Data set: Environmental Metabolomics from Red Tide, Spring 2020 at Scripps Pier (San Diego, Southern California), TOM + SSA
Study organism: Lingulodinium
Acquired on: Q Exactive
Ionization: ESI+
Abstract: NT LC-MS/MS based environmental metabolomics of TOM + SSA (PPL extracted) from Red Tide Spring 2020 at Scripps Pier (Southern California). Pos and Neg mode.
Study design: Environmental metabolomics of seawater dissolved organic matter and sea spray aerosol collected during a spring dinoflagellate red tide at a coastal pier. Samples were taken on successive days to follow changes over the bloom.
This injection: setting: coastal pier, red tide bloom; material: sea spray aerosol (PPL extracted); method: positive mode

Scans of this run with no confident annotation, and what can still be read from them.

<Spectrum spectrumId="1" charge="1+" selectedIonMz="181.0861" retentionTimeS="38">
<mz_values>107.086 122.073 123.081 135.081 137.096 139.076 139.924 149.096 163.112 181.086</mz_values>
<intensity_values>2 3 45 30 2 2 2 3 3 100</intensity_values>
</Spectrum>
Best ion formula, uncertain: C10H13O3+. The call may need more than this one scan.

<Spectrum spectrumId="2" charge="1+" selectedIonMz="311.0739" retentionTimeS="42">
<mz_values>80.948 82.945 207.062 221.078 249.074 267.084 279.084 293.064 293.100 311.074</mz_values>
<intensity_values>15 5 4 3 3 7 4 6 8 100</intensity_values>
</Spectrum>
Best ion formula, uncertain: C12H16NaO8+.

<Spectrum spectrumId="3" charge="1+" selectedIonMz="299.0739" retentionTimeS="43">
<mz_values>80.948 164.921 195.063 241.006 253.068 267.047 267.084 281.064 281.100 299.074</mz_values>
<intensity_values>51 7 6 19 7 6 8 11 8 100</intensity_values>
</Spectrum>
Ion C11H16NaO8+, likely [M+Na]+ of C11H16O8; structure open.

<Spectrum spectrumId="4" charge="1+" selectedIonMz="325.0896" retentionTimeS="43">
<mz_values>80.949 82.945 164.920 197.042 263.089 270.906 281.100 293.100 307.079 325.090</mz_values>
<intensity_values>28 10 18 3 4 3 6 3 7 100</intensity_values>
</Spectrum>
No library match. No formula scored well. Neutral losses: H2O to 307.079, CO2 to 281.100.

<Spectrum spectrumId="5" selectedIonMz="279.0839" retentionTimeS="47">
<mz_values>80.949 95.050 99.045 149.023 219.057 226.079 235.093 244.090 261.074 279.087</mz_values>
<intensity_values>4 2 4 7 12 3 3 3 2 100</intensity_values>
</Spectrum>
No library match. No formula scored well. Neutral losses: H2O to 261.074. Small ions: 99.045 C5H7O2+, 95.050 C6H7O+.

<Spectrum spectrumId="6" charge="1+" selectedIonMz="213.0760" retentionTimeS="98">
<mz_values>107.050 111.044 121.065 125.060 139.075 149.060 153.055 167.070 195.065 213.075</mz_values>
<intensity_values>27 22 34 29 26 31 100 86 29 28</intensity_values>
<annotation>"C7H7O+" "C6H7O2+" "C8H9O+" "C7H9O2+" "C8H11O2+" "C9H9O2+" "C8H9O3+" "C9H11O3+" "C10H11O4+" "C10H13O5+ precursor"</annotation>
</Spectrum>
Ion C10H13O5+, likely [M+H]+ of C10H12O5; structure open.

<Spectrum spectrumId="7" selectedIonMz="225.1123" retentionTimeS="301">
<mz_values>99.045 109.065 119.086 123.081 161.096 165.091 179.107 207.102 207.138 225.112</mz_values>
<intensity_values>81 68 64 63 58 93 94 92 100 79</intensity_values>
<annotation>"C5H7O2+" "C7H9O+" "C9H11+" "" "C11H13O+" "C10H13O2+" "C11H15O2+" "C12H15O3+" "" "C12H17O4+ precursor"</annotation>
</Spectrum>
The ion is C12H17O4+.

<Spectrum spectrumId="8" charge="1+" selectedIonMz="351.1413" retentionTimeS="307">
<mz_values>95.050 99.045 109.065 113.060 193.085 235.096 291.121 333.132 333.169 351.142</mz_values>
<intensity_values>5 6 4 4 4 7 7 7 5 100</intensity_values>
<annotation>"C6H7O+" "C5H7O2+" "C7H9O+" "C6H9O2+" "C9H14NaO3+" "C11H16NaO4+" "C14H20NaO5+" "C16H22NaO6+" "" "C16H24NaO7+ precursor"</annotation>
</Spectrum>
Ion C16H24NaO7+, likely [M+Na]+ of C16H24O7; structure open.

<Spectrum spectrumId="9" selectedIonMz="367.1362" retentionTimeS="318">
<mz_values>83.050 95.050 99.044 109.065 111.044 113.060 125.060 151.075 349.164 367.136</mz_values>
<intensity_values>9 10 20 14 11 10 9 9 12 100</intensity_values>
<annotation>"C5H7O+" "C6H7O+" "C5H7O2+" "C7H9O+" "C6H7O2+" "C6H9O2+" "C7H9O2+" "C9H11O2+" "" "C16H24NaO8+ precursor"</annotation>
</Spectrum>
Best ion formula, uncertain: C16H24NaO8+.

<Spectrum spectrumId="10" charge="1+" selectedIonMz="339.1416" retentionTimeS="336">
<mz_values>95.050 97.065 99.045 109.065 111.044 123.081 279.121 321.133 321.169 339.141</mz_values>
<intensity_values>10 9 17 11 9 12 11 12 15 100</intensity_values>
<annotation>"C6H7O+" "C6H9O+" "C5H7O2+" "C7H9O+" "C6H7O2+" "" "C13H20NaO5+" "C15H22NaO6+" "" "C15H24NaO7+ precursor"</annotation>
</Spectrum>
Ion C15H24NaO7+, likely [M+Na]+ of C15H24O7; structure open.

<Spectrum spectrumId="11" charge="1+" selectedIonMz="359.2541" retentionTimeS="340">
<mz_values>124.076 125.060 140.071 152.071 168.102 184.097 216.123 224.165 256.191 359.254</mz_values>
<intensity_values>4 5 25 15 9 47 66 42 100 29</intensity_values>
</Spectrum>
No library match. Formula candidates: C18H35N2O5+ (100% of fragment height). Top candidate: [M+H]+ of C18H34N2O5. Under C18H35N2O5+: fragment formulas: 256.191 C14H26NO3+, 224.165 C13H22NO2+, 216.123 C10H18NO4+, 184.097 C9H14NO3+, 168.102 C9H14NO2+, 152.071 C8H10NO2+, 140.071 C7H10NO2+, 125.060 C7H9O2+, 124.076 C7H10NO+.

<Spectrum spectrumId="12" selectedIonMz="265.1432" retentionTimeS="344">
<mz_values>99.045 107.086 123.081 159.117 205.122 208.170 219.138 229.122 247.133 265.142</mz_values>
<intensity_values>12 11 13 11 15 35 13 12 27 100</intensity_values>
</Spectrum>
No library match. No formula scored well. Neutral losses: H2O to 247.133, 2 H2O to 229.122, CH2O2 to 219.138, C2H4O2 to 205.122. Small ions: 159.117 C12H15+, 107.086 C8H11+, 99.045 C5H7O2+.

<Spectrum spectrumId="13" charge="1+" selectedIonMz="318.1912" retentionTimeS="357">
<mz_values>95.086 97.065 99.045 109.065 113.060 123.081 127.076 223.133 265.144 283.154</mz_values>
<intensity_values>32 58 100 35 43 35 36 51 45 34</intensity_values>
<annotation>"C7H11+" "C6H9O+" "C5H7O2+" "C7H9O+" "C6H9O2+" "" "C7H11O2+" "C13H19O3+" "C15H21O4+" "C15H23O5+"</annotation>
</Spectrum>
Best ion formula, uncertain: C15H28NO6+.

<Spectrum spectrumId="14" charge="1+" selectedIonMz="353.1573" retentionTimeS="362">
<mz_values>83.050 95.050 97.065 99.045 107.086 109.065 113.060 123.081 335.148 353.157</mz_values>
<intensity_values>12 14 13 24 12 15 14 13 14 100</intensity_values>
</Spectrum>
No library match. Formula candidates: C16H26NaO7+ (91% of fragment height). Top candidate: [M+Na]+ of C16H26O7. Under C16H26NaO7+: peaks explained: 335.148 C16H24NaO6+, 113.060 C6H9O2+, 109.065 C7H9O+, 107.086 C8H11+, 99.045 C5H7O2+, 97.065 C6H9O+, 95.050 C6H7O+, 83.050 C5H7O+. Neutral losses: H2O to 335.148.

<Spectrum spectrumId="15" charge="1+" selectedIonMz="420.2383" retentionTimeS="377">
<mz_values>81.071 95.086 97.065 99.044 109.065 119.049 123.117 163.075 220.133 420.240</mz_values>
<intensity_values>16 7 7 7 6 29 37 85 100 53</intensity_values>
<annotation>"C6H9+" "C7H11+" "C6H9O+" "C5H7O2+" "C7H9O+" "C8H7O+" "C9H15+" "C10H11O2+" "C13H18NO2+" "C23H34NO6+ precursor"</annotation>
</Spectrum>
Ion C23H34NO6+, likely [M+H]+ of C23H33NO6; structure open.
Chance of each structure for C23H33NO6 [M+H]+: Cc1ccc(C(=O)OCCN2C(C)(C)CC(OC(=O)CCC(=O)O)CC2(C)C)cc1 (in silico), p=0.16; something else, p=0.84
